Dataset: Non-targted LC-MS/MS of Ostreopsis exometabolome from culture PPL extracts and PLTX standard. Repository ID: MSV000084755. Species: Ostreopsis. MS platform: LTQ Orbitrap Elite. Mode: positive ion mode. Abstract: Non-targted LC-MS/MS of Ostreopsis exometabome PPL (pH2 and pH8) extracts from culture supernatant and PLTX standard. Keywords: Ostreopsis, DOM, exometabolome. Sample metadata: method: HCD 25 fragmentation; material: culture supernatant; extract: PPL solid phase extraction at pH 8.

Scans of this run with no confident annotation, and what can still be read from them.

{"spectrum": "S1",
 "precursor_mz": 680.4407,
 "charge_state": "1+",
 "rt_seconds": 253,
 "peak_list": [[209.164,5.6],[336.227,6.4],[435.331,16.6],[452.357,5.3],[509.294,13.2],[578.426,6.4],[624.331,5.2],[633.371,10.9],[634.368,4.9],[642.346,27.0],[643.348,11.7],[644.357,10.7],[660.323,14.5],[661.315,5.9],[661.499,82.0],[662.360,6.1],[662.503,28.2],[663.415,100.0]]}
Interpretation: Tentative composition C30H66NO15+. This scan alone may not settle the call. Some main peaks are unassigned, so the spectrum may be mixed.

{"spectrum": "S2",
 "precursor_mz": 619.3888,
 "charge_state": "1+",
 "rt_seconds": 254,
 "peak_list": [[81.070,4.9,"C6H9+"],[87.044,11.2,"C4H7O2+"],[89.059,80.7,"C4H9O2+"],[90.063,3.4],[99.080,22.3,"C6H11O+"],[107.070,6.4,"C4H11O3+"],[131.070,5.6,"C6H11O3+"],[133.086,100.0],[134.089,6.2],[143.106,11.6,"C8H15O2+"],[151.096,4.4,"C6H15O4+"],[175.096,3.3],[177.112,25.8,"C8H17O4+"],[187.133,6.7,"C10H19O3+"],[195.122,4.9,"C8H19O5+"],[231.159,2.9],[239.148,7.0,"C10H23O6+"],[283.174,4.9,"C12H27O7+"]]}
Interpretation: Tentative composition C28H59O14+.

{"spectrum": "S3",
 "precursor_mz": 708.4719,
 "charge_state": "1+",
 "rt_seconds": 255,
 "peak_list": [[575.363,2.1],[619.389,2.2],[645.405,4.3,"C30H61O14+ loss of C2H9NO"],[663.415,100.0,"C30H63O15+ loss of C2H7N"],[664.418,44.4],[665.420,10.2]]}
Interpretation: C32H70NO15+; most likely C32H66O15 as [M+NH4]+. No structure assigned. This scan alone may not settle the call.
Structure candidates for C32H66O15 [M+NH4]+, most likely first: 27% CCCCOCCOCCOCCOCCOCCOCCOCCOCCOCCOCCOCCOCCOCCOCCO; 73% none of these

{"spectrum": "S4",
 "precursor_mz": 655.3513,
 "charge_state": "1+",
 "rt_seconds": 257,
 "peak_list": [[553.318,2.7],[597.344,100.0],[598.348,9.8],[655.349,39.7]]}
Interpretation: Tentative composition C28H56NaO15+. This ion alone may not settle the call.

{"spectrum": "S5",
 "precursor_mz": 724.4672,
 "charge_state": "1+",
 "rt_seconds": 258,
 "peak_list": [[87.044,12.2,"C4H7O2+"],[89.059,65.1,"C4H9O2+"],[99.080,16.0,"C6H11O+"],[104.107,11.7],[107.070,5.8,"C4H11O3+"],[131.070,9.8,"C6H11O3+"],[132.102,4.3],[133.086,100.0],[143.107,7.5,"C8H15O2+"],[175.096,5.1,"C8H15O4+"],[177.112,31.4,"C8H17O4+"],[187.133,6.9,"C10H19O3+"],[221.138,5.7,"C10H21O5+"],[231.160,6.6],[239.149,6.9,"C10H23O6+"],[283.175,7.4,"C12H27O7+"],[327.201,5.7,"C14H31O8+"],[722.406,6.7]]}
Interpretation: C32H70NO16+; most likely C32H66O16 as [M+NH4]+. No structure assigned.

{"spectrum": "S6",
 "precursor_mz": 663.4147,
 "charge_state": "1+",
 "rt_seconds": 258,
 "peak_list": [[221.138,41.4,"C10H21O5+"],[231.159,33.4,"C12H23O4+"],[239.148,51.0,"C10H23O6+"],[275.184,28.7,"C14H27O5+"],[283.174,91.2,"C12H27O7+"],[327.201,95.2,"C14H31O8+"],[337.221,40.7,"C16H33O7+"],[371.227,48.7,"C16H35O9+"],[381.247,68.0,"C18H37O8+"],[425.274,75.9,"C20H41O9+"],[469.299,60.9,"C22H45O10+"],[513.325,47.7,"C24H49O11+"],[557.352,44.2,"C26H53O12+"],[575.363,91.6,"C26H55O13+ loss of C4H8O2"],[576.365,32.0],[619.388,100.0,"C28H59O14+ loss of C2H4O"],[620.390,39.6],[647.388,67.8]]}
Interpretation: Tentative composition C30H63O15+. This scan alone may not settle the call.

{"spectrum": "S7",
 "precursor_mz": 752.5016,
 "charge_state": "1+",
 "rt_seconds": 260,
 "peak_list": [[619.389,2.2],[663.415,2.4],[689.431,4.8,"C32H65O15+ loss of C2H9NO"],[707.441,100.0,"C32H67O16+ loss of C2H7N"],[708.444,46.2],[709.447,12.6]]}
Interpretation: C34H74NO16+; most likely C34H70O16 as [M+NH4]+. No structure assigned. Class: Organooxygen compounds. This scan alone may not settle the call.

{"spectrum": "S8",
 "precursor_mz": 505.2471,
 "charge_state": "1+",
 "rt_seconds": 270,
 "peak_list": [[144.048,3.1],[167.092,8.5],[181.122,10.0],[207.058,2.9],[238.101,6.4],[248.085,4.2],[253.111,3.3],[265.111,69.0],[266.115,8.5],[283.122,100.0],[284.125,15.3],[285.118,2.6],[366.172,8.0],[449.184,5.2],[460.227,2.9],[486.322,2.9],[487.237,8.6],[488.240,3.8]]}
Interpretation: Candidate ion formulas, none certain: C25H37N4O5S+ (94% of fragment height).

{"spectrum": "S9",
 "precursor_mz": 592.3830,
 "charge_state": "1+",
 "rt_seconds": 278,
 "peak_list": [[514.351,8.2,"C31H48NO5+ loss of C2H6O3"],[532.361,41.7,"C31H50NO6+ loss of C2H4O2"],[533.365,13.6],[556.362,5.4,"C33H50NO6+ loss of 2 H2O"],[574.372,100.0,"C33H52NO7+ loss of H2O"],[575.374,33.6],[576.379,3.1]]}
Interpretation: Tentative composition C33H54NO8+. This scan alone may not settle the call.

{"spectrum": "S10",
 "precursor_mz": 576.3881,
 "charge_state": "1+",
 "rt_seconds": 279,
 "peak_list": [[540.367,8.1,"C33H50NO5+ loss of 2 H2O"],[541.372,2.2],[558.378,100.0,"C33H52NO6+ loss of H2O"],[559.381,31.7],[560.385,3.5]]}
Interpretation: Tentative composition C33H54NO7+.

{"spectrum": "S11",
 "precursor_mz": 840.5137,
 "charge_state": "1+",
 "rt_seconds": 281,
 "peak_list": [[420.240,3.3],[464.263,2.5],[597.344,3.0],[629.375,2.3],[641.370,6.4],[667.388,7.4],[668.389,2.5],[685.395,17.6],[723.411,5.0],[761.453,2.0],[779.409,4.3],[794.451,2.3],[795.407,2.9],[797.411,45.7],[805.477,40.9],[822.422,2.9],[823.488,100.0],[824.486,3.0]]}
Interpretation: Precursor loses NH3 to 823.488, H2O + NH3 to 805.477.

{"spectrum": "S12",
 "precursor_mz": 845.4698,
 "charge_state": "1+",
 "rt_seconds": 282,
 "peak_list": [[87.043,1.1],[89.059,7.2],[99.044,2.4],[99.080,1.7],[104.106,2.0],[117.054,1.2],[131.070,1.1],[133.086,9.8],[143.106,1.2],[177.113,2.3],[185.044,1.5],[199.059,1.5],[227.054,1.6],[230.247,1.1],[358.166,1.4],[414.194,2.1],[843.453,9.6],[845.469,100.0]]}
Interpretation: By mass alone: 131.070 C6H11O3+, 117.054 C5H9O3+, 104.106 C5H14NO+, 99.044 C5H7O2+, 89.059 C4H9O2+, 87.043 C4H7O2+. Commonly read as 104.106 (choline), 89.059 (polyethylene glycol unit), though other structures fit.

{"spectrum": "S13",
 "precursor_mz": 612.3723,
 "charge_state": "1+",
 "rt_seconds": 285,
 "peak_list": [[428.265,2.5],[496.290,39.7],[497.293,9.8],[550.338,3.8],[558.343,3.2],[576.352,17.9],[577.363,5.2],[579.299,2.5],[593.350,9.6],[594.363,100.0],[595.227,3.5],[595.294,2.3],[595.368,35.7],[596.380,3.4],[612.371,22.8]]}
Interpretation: Precursor loses H2O to 594.363, 2 H2O to 576.352. Candidate ion formulas, none certain: C32H54NO10+ (66% of fragment height). If right, neutral C32H53NO10, [M+H]+. Under C32H54NO10+: peaks explained: 594.363 C32H52NO9+, 576.352 C32H50NO8+, 496.290 C26H42NO8+.

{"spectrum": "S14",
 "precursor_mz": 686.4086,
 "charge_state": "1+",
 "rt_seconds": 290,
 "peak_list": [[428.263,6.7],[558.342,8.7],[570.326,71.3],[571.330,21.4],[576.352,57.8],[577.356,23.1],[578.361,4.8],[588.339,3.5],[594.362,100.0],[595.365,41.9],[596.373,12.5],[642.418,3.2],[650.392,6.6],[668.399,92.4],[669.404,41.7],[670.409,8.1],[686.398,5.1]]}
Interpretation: Precursor loses H2O to 668.399. Candidate ion formulas, none certain: C33H61NNaO12+ (93% of fragment height). If right, neutral C33H61NO12, [M+Na]+. Under C33H61NNaO12+: peaks explained: 668.399 C33H59NNaO11+, 596.373 C30H55NNaO9+, 570.326 C27H49NNaO10+.

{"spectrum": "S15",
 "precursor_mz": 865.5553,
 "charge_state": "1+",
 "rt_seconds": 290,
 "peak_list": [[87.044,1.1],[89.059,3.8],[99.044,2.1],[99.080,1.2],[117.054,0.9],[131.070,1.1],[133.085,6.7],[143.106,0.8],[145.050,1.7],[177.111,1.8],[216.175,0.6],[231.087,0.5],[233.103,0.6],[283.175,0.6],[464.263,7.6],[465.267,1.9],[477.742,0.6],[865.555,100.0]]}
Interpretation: By mass alone: 131.070 C6H11O3+, 117.054 C5H9O3+, 99.080 C6H11O+, 99.044 C5H7O2+, 89.059 C4H9O2+, 87.044 C4H7O2+. Commonly read as 89.059 (polyethylene glycol unit), though other structures fit.

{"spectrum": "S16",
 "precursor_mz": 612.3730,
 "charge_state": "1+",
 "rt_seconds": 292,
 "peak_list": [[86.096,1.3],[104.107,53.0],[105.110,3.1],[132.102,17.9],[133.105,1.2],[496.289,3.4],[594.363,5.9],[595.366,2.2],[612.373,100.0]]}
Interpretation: Precursor loses H2O to 594.363. Candidate ion formulas, none certain: C32H54NO10+ (82% of fragment height); C30H55NNaO10+ (85% of fragment height). Under C32H54NO10+: assigned ions: 594.363 C32H52NO9+, 496.289 C26H42NO8+, 132.102 C6H14NO2+, 104.107 C5H14NO+.

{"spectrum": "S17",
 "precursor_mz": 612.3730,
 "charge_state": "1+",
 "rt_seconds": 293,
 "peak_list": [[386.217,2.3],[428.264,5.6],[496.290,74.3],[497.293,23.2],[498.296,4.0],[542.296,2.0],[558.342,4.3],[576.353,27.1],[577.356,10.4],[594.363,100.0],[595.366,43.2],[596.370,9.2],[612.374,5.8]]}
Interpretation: Precursor loses H2O to 594.363, 2 H2O to 576.353.

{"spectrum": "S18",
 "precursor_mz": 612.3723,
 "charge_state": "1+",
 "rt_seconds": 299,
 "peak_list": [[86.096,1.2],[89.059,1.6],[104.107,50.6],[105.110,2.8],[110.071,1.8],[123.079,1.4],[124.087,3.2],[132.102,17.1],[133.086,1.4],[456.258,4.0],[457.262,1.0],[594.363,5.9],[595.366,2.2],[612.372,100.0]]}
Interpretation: Precursor loses H2O to 594.363. By mass alone: 124.087 C6H10N3+, 104.107 C5H14NO+. Commonly read as 104.107 (choline), though other structures fit. Candidate ion formulas, none certain: C31H51N5NaO6+ (89% of fragment height).

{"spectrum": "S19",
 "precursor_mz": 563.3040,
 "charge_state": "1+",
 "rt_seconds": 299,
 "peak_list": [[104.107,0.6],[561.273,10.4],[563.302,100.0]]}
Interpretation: Ion formula C25H48NaO12+; adduct and structure open. This ion alone may not settle the call.

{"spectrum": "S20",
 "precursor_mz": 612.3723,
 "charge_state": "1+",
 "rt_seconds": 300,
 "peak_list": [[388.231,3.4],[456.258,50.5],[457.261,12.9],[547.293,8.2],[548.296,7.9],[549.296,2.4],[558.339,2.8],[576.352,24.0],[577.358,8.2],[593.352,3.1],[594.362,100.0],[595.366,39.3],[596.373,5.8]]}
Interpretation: Precursor loses H2O to 594.362, 2 H2O to 576.352.

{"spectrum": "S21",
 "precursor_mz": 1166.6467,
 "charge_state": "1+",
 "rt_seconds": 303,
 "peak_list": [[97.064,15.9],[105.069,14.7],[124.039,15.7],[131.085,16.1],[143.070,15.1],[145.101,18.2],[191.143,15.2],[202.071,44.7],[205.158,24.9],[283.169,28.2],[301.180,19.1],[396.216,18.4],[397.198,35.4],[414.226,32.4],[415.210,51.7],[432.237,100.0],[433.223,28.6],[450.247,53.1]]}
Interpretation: By mass alone: 145.101 C11H13+, 143.070 C7H11O3+, 131.085 C10H11+, 124.039 C6H6NO2+, 105.069 C8H9+.

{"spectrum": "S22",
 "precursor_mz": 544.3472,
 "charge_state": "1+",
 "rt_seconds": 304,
 "peak_list": [[250.128,4.5,"C10H20NO6+"],[406.243,5.1,"C19H36NO8+"],[407.254,2.3],[454.294,4.1,"C28H40NO4+ loss of H10O5"],[460.305,2.1],[472.305,9.1,"C28H42NO5+ loss of H8O4"],[473.309,3.0],[478.317,2.3],[490.316,7.2,"C28H44NO6+ loss of 3 H2O"],[491.320,2.2],[496.326,4.2,"C27H46NO7+ loss of CH4O2"],[508.327,14.0,"C28H46NO7+ loss of 2 H2O"],[509.330,4.9],[514.337,19.6,"C27H48NO8+ loss of CH2O"],[515.340,6.9],[526.337,100.0,"C28H48NO8+ loss of H2O"],[527.340,34.7],[528.346,3.6]]}
Interpretation: Tentative composition C28H50NO9+.

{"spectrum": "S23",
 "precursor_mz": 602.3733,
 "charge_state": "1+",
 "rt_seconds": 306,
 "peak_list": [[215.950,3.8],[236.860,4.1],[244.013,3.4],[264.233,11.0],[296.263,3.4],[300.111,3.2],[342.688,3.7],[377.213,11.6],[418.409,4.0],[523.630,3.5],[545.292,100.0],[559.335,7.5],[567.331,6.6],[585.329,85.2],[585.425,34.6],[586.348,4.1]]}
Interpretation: Ion formula C27H56NO13+; adduct and structure open. This scan alone may not settle the call. Some main peaks are unassigned, so the spectrum may be mixed.

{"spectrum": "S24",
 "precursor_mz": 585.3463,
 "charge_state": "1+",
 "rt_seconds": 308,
 "peak_list": [[177.112,11.6,"C8H17O4+"],[231.158,11.9,"C12H23O4+"],[239.148,16.1,"C10H23O6+"],[259.153,16.3,"C13H23O5+"],[283.175,13.8,"C12H27O7+"],[303.180,35.3,"C15H27O6+"],[347.206,54.8,"C17H31O7+"],[348.209,13.1],[391.232,54.1,"C19H35O8+"],[392.236,13.0],[435.258,33.8,"C21H39O9+"],[479.286,13.6,"C23H43O10+"],[497.297,12.8,"C23H45O11+ loss of C4H8O2"],[541.323,100.0,"C25H49O12+ loss of C2H4O"],[542.326,25.7],[543.332,17.3],[567.318,15.8],[569.328,33.0]]}
Interpretation: C27H53O13+; most likely C27H52O13 as [M+H]+. No structure assigned. This scan alone may not settle the call.

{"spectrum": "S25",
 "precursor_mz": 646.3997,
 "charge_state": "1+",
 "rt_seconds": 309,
 "peak_list": [[259.153,2.0],[303.180,3.8],[347.206,5.7,"C17H31O7+"],[391.232,10.2],[435.259,6.9],[479.284,2.7],[523.311,2.5],[541.321,2.1],[585.348,2.3],[589.319,5.0],[610.359,2.8],[611.364,7.0,"C29H55O13+ loss of H2O + NH3"],[612.367,2.5],[629.374,100.0,"C29H57O14+ loss of NH3"],[630.377,39.1],[631.381,8.3]]}
Interpretation: C29H60NO14+; most likely C29H56O14 as [M+NH4]+. No structure assigned. This scan alone may not settle the call.
Structure candidates for C29H56O14 [M+NH4]+, most likely first: 19% C#CCOCCOCCOCCOCCOCCOCCOCCOCCOCCOCCOCCOCCOCCO; 81% none of these
